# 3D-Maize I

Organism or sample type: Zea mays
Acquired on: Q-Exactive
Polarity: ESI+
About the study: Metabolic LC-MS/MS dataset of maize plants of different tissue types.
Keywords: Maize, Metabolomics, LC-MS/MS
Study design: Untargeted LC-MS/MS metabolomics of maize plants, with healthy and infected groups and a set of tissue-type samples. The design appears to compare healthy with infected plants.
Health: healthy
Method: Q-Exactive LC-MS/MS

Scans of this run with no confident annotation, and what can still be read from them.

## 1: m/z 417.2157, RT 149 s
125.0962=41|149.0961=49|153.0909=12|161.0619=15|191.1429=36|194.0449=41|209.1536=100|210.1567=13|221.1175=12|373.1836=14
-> Small ions: 125.0962 C8H13O+.

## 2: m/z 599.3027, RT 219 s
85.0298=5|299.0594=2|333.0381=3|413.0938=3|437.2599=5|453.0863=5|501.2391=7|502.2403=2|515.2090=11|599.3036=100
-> Unknown.

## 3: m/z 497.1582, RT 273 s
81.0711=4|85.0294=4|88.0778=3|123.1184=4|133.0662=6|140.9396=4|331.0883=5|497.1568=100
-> Ion formula probably C25H30KO8+. Another ion of the same compound would help confirm this.

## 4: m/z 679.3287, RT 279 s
85.0295=4 [C4H5O2+]|163.1131=4 [C11H15O+]|184.0761=3|373.2446=3|431.1698=3 [C21H28NaO8+]|453.2118=22|454.2195=3|467.1877=20 [C21H32NaO10+]|468.1971=5 [C21H33NaO10+•]|679.3278=100 [C33H52NaO13+ precursor]
-> Ion C33H52NaO13+, likely [M+Na]+ of C33H52O13; structure open. Another ion of the same compound would help confirm this. Estimated probability 0.77.

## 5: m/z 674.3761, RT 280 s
81.0712=20|93.0710=16 [C7H9+]|107.0870=9|133.1026=9|135.1185=9|163.1127=13 [C11H15O+]|269.1743=53 [C15H25O4+]|283.1539=53 [C15H23O5+]|477.2850=100 [C27H41O7+]|478.2972=26 [C30H40NO4+]
-> Ion formula C33H56NO13+; adduct and structure open. A better scan would help confirm this. Estimated probability 0.91.

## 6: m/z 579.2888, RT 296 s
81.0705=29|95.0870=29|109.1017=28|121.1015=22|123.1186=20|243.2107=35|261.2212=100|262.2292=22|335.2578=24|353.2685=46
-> Small ions: 121.1015 C9H13+, 109.1017 C8H13+, 81.0705 C6H9+.

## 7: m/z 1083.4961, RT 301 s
85.0298=12|97.0301=9|405.1417=7 [C17H25O11+]|425.1471=8 [C20H25O10+]|681.3452=42 [C33H54NaO13+]|682.3669=7 [C37H55NaO10+•]|805.2845=8|909.4935=8|910.5122=7|1083.4972=100 [C51H80NaO23+ precursor]
-> Ion formula probably C51H80NaO23+. A better scan would help confirm this. Estimated probability 0.78.

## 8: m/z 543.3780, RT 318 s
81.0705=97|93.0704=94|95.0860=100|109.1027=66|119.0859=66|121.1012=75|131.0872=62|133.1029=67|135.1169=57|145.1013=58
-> Small ions: 145.1013 C11H13+, 135.1169 C10H15+, 121.1012 C9H13+, 119.0859 C9H11+, 95.0860 C7H11+, 93.0704 C7H9+, 81.0705 C6H9+.

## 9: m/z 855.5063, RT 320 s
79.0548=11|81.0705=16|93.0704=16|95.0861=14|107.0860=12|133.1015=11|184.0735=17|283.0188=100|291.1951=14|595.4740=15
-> Small ions: 133.1015 C10H13+, 107.0860 C8H11+, 95.0861 C7H11+, 93.0704 C7H9+, 81.0705 C6H9+, 79.0548 C6H7+.

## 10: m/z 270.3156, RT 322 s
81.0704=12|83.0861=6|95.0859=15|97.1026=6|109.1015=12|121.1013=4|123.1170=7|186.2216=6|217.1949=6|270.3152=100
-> Ion formula probably C18H40N+.

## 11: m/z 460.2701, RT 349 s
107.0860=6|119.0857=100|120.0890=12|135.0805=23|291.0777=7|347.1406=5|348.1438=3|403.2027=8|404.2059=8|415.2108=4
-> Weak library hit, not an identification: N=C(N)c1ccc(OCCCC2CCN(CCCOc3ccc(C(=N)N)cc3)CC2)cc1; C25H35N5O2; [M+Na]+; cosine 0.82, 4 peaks. Tentative formulas, best first: C26H38NO6+, score 0.49. Small ions: 119.0857 C9H11+, 107.0860 C8H11+.

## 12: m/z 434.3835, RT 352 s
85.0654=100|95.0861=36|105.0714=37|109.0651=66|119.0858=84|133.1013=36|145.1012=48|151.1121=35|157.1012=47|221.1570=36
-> Tentative formulas, best first: C24H52NO5+, score 0.42. Small ions: 157.1012 C12H13+, 151.1121 C10H15O+, 145.1012 C11H13+, 133.1013 C10H13+, 119.0858 C9H11+, 109.0651 C7H9O+, 95.0861 C7H11+, 85.0654 C5H9O+.

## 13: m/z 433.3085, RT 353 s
85.0653=77 [C5H9O+]|105.0703=26 [C8H9+]|107.0858=28 [C8H11+]|119.0857=100 [C9H11+]|121.1014=27 [C9H13+]|133.1012=25 [C10H13+]|145.1013=35 [C11H13+]|151.1116=30 [C10H15O+]|155.0703=45|157.1010=26 [C12H13+]
-> Ion formula probably C30H41O2+. Likely class: Prenol lipids. Estimated probability 0.81.
Possible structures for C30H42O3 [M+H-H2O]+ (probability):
- CC(C=CC=C(C)C=CC1=C(C)CC(O)CC1(C)C)=CC=CC=C(C)C=CC(=O)C(C)(C)O 6%
- CC(C=CC=C(C)C=CC12OC1(C)CC(O)CC2(C)C)=CC=CC=C(C)C=CC=C(C)CO (in silico) 5%
- not listed 89%

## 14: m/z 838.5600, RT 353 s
81.0705=61 [C6H9+]|93.0705=47 [C7H9+]|95.0860=58 [C7H11+]|107.0858=42 [C8H11+]|121.1015=36 [C9H13+]|275.2050=32|335.2576=100 [C21H35O3+]|336.2616=43|529.3868=32 [C26H58O8P+]|613.4807=94 [C32H70O8P+]
-> Ion formula probably C46H81NO10P+. Estimated probability 0.51.

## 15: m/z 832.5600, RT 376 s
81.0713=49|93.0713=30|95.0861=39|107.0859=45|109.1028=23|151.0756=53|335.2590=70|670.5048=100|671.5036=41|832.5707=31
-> Small ions: 107.0859 C8H11+, 95.0861 C7H11+.

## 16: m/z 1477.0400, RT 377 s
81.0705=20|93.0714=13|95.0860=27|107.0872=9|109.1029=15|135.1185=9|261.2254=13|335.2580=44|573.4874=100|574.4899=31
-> Small ions: 95.0860 C7H11+, 81.0705 C6H9+.

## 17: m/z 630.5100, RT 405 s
79.0556=18|81.0705=47 [C6H9+]|93.0704=31 [C7H9+]|95.0870=46|107.0859=26 [C8H11+]|109.1027=26|121.1015=26 [C9H13+]|135.1170=24 [C10H15+]|335.2576=100 [C21H35O3+]|336.2613=23
-> Ion formula probably C39H68NO5+.

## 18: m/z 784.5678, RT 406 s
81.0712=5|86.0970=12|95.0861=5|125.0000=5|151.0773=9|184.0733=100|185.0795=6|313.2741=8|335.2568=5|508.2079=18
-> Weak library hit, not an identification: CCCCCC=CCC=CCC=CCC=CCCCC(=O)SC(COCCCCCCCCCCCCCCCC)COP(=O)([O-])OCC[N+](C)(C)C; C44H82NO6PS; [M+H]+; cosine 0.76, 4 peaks. Small ions: 95.0861 C7H11+, 86.0970 C5H12N+.
